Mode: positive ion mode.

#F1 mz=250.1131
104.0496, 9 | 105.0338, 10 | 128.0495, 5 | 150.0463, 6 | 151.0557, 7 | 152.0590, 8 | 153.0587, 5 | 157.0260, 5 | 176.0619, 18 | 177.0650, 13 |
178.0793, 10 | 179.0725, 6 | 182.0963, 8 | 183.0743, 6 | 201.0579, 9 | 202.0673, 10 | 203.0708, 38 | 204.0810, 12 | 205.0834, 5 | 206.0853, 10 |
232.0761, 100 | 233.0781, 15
Likely metal adduct ion. (p = 0.75). tR 440 s.

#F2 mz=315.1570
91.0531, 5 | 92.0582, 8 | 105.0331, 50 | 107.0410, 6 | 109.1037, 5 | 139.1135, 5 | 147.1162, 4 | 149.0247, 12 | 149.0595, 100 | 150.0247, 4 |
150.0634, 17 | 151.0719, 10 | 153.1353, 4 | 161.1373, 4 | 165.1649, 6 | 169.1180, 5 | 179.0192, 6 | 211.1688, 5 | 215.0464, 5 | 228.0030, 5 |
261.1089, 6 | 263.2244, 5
Best ion formula, uncertain: C17H24NaO4+. (p = 0.54). tR 372 s.
Candidates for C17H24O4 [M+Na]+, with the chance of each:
2-octanoyloxyethyl benzoate, CCCCCCCC(=O)OCCOC(=O)c1ccccc1: 0.19
2-(2-ethylhexanoyloxy)ethyl benzoate, CCCCC(CC)C(=O)OCCOC(=O)c1ccccc1: 0.05
something else: 0.76
Peak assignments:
105.0331 C7H5O+
147.1162 C11H15+
149.0595 C9H9O2+
151.0719 C7H12NaO2+
169.1180 C8H18NaO2+
211.1688 C13H23O2+

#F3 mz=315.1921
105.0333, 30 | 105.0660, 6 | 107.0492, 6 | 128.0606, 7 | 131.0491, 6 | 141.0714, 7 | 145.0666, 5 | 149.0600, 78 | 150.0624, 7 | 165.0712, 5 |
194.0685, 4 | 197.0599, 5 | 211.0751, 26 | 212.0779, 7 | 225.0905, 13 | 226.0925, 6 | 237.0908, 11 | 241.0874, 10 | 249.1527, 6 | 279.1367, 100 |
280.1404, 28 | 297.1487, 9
Reads as calcium adduct ion (CaC12H32N2O3Na+). (p = 0.53). tR 202 s.

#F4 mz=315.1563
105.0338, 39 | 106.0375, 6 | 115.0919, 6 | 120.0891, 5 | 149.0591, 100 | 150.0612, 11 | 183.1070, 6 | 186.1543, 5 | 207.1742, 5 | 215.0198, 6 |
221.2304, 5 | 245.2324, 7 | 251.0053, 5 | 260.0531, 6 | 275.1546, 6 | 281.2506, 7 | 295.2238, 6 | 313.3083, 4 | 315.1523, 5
Best ion formula, uncertain: C19H23O4+. A better scan would help confirm this. (p = 0.70). tR 375 s.
Peak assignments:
105.0338 C7H5O+
149.0591 C9H9O2+

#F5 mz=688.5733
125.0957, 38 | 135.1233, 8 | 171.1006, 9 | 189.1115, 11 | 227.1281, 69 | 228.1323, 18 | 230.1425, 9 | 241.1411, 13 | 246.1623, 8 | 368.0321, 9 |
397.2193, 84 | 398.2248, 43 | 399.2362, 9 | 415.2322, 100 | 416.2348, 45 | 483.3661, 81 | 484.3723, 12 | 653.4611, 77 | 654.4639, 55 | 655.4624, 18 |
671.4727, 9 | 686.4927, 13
Likely formula C39H74O8 ([M+NH4]+, ion C39H78NO8+). Much of the strong signal is not assigned to this ion. tR 496 s.

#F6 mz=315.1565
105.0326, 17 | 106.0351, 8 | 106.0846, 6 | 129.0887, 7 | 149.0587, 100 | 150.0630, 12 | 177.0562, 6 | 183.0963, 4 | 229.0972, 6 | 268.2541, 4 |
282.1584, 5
Best ion formula, uncertain: C17H24NaO4+. (p = 0.54). tR 419 s.
Candidates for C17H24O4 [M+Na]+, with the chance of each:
2-octanoyloxyethyl benzoate, CCCCCCCC(=O)OCCOC(=O)c1ccccc1: 0.20
2-(2-ethylhexanoyloxy)ethyl benzoate, CCCCC(CC)C(=O)OCCOC(=O)c1ccccc1: 0.05
something else: 0.75
Peak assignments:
105.0326 C7H5O+
129.0887 C7H13O2+
149.0587 C9H9O2+
183.0963 C8H16NaO3+

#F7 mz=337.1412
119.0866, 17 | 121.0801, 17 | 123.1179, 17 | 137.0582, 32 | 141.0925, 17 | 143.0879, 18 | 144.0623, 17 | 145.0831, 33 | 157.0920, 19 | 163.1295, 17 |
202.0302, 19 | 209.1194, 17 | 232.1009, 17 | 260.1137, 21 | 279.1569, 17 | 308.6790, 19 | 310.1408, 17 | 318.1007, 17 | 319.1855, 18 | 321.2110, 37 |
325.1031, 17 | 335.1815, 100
Best ion formula, uncertain: C19H22NaO4+. Another ion of the same compound would help confirm this. tR 188 s.

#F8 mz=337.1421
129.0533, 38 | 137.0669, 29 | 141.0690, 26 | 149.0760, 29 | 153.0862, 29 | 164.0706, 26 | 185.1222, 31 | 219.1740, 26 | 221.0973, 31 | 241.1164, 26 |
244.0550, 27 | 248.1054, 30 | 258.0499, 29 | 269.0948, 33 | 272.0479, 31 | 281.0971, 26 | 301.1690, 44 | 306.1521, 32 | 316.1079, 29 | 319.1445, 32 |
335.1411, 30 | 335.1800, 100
Best ion formula, uncertain: C19H22NaO4+. Another ion of the same compound would help confirm this. tR 189 s.

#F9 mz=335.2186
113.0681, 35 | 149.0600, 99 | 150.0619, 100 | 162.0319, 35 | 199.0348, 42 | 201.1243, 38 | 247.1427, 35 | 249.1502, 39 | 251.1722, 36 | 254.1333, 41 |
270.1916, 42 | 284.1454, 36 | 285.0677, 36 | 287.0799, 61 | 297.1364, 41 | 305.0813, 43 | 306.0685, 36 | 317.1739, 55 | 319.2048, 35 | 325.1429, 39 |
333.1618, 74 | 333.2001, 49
Best ion formula, uncertain: C20H31O4+. A better scan would help confirm this. tR 228 s.

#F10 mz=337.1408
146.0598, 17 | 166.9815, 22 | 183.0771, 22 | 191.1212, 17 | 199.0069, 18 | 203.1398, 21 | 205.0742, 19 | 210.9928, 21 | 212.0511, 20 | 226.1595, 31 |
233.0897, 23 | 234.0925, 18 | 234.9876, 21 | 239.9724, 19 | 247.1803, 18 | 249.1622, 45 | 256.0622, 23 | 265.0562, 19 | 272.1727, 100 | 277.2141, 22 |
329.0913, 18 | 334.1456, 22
Best ion formula, uncertain: C19H22NaO4+. Another ion of the same compound would help confirm this. tR 47 s.

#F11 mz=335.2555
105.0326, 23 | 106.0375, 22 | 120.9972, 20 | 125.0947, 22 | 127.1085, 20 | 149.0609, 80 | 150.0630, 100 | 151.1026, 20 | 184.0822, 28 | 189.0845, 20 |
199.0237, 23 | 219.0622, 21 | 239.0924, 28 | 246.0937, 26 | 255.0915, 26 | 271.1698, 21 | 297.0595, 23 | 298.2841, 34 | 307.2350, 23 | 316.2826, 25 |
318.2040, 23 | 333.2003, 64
Best ion formula, uncertain: C19H36NaO3+. Another ion of the same compound would help confirm this. tR 290 s.

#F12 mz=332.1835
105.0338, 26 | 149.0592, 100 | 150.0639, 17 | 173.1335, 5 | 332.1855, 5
Best ion formula, uncertain: C19H26NO4+. A better scan would help confirm this. (p = 0.72). tR 513 s.
Peak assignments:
105.0338 C7H5O+
149.0592 C9H9O2+
173.1335 C13H17+
332.1855 precursor

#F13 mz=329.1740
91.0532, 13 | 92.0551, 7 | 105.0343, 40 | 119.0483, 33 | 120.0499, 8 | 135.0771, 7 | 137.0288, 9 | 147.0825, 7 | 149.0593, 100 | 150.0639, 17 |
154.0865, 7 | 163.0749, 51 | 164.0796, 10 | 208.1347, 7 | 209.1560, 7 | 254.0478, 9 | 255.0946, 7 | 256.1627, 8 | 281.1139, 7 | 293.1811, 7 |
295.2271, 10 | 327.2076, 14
Best ion formula, uncertain: C20H25O4+. A better scan would help confirm this. (p = 0.80). tR 341 s.
Peak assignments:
91.0532 C7H7+
105.0343 C7H5O+
119.0483 C8H7O+
149.0593 C9H9O2+
163.0749 C10H11O2+
281.1139 C18H17O3+

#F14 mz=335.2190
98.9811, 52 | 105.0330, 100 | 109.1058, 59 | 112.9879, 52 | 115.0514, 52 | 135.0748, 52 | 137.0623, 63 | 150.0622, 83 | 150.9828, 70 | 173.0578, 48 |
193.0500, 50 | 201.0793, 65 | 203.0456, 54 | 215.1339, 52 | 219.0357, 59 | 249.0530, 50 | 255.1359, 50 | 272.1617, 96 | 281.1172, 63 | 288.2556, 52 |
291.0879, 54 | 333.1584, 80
Best ion formula, uncertain: C20H31O4+. A better scan would help confirm this. tR 226 s.

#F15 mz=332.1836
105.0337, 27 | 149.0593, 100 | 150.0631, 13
Best ion formula, uncertain: C19H26NO4+. A better scan would help confirm this. (p = 0.68). tR 586 s.
Peak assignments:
105.0337 C7H5O+
149.0593 C9H9O2+

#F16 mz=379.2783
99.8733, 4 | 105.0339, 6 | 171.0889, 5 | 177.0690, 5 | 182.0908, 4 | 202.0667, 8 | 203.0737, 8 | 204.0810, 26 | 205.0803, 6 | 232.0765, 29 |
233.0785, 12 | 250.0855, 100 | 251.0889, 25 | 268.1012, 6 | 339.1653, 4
Best ion formula, uncertain: C21H40NaO4+. Another ion of the same compound would help confirm this. Much of the strong signal is not assigned to this ion. tR 440 s.

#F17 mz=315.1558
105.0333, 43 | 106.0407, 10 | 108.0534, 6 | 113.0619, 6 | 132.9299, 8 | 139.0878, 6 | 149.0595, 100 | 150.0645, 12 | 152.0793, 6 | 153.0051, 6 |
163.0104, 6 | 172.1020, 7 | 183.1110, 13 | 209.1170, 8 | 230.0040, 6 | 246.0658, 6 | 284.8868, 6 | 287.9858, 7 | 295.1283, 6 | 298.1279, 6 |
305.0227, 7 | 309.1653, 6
Best ion formula, uncertain: C17H24NaO4+. (p = 0.54). tR 48 s.
Candidates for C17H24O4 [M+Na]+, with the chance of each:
2-octanoyloxyethyl benzoate, CCCCCCCC(=O)OCCOC(=O)c1ccccc1: 0.19
2-(2-ethylhexanoyloxy)ethyl benzoate, CCCCC(CC)C(=O)OCCOC(=O)c1ccccc1: 0.05
something else: 0.76
Peak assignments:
105.0333 C7H5O+
149.0595 C9H9O2+
209.1170 C12H17O3+

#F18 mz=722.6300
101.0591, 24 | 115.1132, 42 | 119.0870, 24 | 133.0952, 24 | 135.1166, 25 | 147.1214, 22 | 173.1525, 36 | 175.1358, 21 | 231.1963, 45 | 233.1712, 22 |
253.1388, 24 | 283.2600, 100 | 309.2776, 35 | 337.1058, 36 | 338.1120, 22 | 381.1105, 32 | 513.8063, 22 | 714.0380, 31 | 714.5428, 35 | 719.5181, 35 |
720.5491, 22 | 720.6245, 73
Best ion formula, uncertain: C44H84NO6+. tR 580 s.

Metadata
Source: Homo sapiens
Acquired on: maXis
Preparation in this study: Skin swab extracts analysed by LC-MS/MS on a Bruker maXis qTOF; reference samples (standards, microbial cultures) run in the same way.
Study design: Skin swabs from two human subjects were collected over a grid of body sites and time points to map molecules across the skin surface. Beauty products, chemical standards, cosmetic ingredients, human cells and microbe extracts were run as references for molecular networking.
Material: skin swab
Dataset: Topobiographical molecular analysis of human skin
